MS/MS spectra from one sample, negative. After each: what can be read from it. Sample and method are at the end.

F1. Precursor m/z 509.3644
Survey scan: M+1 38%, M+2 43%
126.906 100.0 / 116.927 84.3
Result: Ion formula probably C33H49O4-. A better scan would help confirm this. Much of the strong signal is not assigned to this ion. RT 629 s.

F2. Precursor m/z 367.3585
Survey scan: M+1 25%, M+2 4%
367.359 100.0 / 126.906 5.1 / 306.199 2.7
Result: Ion formula probably C24H47O2-. RT 630 s.

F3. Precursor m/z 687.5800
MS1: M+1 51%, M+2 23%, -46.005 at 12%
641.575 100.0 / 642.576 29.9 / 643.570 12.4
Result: Reads as inorganic or metal-containing ion. RT 631 s.

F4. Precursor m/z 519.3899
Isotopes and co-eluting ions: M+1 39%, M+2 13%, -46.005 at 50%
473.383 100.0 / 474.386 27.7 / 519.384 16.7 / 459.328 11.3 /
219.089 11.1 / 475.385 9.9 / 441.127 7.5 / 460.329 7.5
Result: Ion formula C28H55O8-; adduct and structure open. A better scan would help confirm this. RT 631 s.
Peak assignments: m/z 473.383 C27H53O6- (CH2O2 lost)

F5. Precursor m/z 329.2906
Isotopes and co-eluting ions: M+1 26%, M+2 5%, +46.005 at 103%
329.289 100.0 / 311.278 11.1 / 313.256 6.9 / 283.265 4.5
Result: Ion formula probably C19H38NO3-. What was isolated is the M+1 isotope of that ion. RT 636 s.

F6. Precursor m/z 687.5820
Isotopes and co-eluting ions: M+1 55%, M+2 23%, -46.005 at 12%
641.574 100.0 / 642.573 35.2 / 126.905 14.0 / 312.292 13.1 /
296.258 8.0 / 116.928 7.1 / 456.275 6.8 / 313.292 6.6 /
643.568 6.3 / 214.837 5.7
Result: Reads as inorganic or metal-containing ion. RT 638 s.

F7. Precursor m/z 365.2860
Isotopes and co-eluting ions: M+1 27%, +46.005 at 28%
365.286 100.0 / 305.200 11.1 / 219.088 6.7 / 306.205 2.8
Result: Ion formula probably C26H37O-. Another ion of the same compound would help confirm this. RT 640 s.

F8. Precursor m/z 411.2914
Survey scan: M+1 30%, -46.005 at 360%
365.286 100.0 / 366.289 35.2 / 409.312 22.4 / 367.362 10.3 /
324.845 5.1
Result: Ion formula C27H39O3-; adduct and structure open. A better scan would help confirm this. RT 640 s.
Peak assignments: m/z 365.286 C26H37O- (CH2O2 lost)

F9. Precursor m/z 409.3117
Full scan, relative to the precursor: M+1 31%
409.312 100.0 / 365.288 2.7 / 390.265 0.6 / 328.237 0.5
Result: Ion formula probably C28H41O2-. A better scan would help confirm this. RT 643 s.

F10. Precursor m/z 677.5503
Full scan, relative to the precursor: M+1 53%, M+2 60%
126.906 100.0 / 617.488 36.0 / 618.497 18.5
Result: Ion formula probably C39H78ClO6-. Another ion of the same compound would help confirm this. RT 644 s.

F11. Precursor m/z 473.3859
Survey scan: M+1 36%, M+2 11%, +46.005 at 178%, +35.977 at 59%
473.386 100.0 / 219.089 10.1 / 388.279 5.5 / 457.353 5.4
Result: Ion formula C27H53O6-; adduct and structure open. A better scan would help confirm this. RT 647 s.

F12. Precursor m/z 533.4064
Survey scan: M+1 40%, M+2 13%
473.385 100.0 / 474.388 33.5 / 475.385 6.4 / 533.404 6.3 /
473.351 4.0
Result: Ion formula probably C29H57O8-. Another ion of the same compound would help confirm this. RT 648 s.
Peak assignments: m/z 473.385 C27H53O6- (C2H4O2 lost); m/z 533.404 precursor

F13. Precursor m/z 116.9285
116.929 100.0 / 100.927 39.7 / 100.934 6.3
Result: Reads as inorganic or metal-containing ion. A better scan would help confirm this. RT 648 s.

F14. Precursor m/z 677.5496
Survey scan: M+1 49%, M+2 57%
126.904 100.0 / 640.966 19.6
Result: Ion formula probably C39H78ClO6-. Another ion of the same compound would help confirm this. Much of the strong signal is not assigned to this ion. RT 649 s.

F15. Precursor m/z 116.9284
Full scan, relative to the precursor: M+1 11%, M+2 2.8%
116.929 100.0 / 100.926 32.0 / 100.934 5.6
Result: Reads as inorganic or metal-containing ion. A better scan would help confirm this. RT 650 s.

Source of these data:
Source: Asparagopsis taxiformis
MS platform: Bruker timsTOF
Study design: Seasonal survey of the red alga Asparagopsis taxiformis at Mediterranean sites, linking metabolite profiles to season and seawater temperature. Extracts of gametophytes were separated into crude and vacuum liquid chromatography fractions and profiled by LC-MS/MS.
Time: Summer
Sampling year: 2021
Material: gametophyte thalli
This injection: temp: 29
Title: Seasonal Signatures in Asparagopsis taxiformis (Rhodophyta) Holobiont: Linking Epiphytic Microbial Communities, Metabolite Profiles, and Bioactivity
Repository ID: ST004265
